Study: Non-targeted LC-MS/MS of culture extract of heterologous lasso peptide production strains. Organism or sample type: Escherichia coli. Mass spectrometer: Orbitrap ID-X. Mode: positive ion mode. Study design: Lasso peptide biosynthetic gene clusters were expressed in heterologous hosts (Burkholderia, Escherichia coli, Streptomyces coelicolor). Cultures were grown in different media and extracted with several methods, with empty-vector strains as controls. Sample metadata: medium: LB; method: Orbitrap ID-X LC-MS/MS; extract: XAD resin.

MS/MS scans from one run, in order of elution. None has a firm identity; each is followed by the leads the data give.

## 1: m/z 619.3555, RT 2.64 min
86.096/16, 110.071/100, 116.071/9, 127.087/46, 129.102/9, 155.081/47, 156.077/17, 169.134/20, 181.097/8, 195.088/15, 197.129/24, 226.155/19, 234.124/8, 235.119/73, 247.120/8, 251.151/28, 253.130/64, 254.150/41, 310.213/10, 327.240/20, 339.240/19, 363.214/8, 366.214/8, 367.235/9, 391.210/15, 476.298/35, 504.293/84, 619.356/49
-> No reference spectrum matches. Candidate ion formulas, none certain: C28H51N4O11+ (score 0.20, explains 96%). Low-mass fragments fit 155.081 C7H11N2O2+, 127.087 C6H11N2O+, 110.071 C5H8N3+. Commonly read as 110.071 (histidine immonium), though other structures fit.

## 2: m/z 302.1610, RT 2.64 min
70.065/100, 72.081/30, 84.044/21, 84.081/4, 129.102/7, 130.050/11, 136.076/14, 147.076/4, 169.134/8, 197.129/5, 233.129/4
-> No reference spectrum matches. Candidate ion formulas, none certain: C14H24NO6+ (score 0.16, explains 65%). Low-mass fragments fit 84.044 C4H6NO+, 72.081 C4H10N+, 70.065 C4H8N+. Commonly read as 84.044 (glutamate or glutamine fragment), 70.065 (proline immonium), though other structures fit.

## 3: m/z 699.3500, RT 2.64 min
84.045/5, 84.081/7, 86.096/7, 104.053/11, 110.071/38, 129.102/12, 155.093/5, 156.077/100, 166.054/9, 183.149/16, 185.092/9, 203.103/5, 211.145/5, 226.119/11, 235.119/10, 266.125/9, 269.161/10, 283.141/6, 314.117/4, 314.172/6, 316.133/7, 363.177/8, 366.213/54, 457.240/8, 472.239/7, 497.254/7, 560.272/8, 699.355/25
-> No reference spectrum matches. Formula: undetermined. Low-mass fragments fit 156.077 C6H10N3O2+, 129.102 C6H13N2O+, 110.071 C5H8N3+. Commonly read as 110.071 (histidine immonium), though other structures fit.

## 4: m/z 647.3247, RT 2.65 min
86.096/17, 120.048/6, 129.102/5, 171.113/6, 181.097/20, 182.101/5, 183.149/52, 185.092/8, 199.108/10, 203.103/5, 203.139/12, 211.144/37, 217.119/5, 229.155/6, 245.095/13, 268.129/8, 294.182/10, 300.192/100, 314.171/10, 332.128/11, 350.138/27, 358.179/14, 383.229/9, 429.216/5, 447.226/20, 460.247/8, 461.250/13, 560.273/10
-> C27H47N6O12+; most likely C27H46N6O12 as [M+H]+. No structure assigned. A better scan would help confirm this.

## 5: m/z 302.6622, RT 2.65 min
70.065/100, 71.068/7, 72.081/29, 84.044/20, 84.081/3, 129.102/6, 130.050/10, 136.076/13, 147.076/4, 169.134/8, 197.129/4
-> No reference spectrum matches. Formula: undetermined. Low-mass fragments fit 84.044 C4H6NO+, 72.081 C4H10N+, 70.065 C4H8N+. Commonly read as 84.044 (glutamate or glutamine fragment), 70.065 (proline immonium), though other structures fit.

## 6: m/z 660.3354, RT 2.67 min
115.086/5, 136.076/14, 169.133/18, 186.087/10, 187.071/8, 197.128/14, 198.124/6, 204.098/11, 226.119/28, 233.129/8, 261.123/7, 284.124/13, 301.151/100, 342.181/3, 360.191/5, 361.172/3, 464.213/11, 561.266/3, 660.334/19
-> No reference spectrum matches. Formula: undetermined. Low-mass fragments fit 169.133 C9H17N2O+, 136.076 C8H10NO+, 115.086 C5H11N2O+.

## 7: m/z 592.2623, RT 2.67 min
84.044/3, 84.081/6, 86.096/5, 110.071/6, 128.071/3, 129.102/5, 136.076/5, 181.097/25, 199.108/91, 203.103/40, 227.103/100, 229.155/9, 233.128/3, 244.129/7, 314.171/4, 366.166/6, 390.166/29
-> Ion formula probably C27H38N5O10+.
Candidates for C27H37N5O10 [M+H]+, with the chance of each: CC(NC(=O)C(CCC(=O)O)NC(=O)C(Cc1ccccc1)NC(=O)C(CCC(=O)O)NC(=O)C1CCCN1)C(=O)O (in silico) 11%; not listed 89%

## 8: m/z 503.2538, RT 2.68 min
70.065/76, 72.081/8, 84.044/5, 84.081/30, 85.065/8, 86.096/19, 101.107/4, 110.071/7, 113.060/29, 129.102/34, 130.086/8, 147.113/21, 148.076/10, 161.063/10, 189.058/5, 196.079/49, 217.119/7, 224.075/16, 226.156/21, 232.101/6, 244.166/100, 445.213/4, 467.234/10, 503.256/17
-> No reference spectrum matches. Candidate ion formulas, none certain: C22H39N4O7S+ (score 0.12, explains 96%). Low-mass fragments fit 129.102 C6H13N2O+, 84.081 C5H10N+, 70.065 C4H8N+. Commonly read as 84.081 (lysine or pipecolate immonium), 70.065 (proline immonium), though other structures fit.
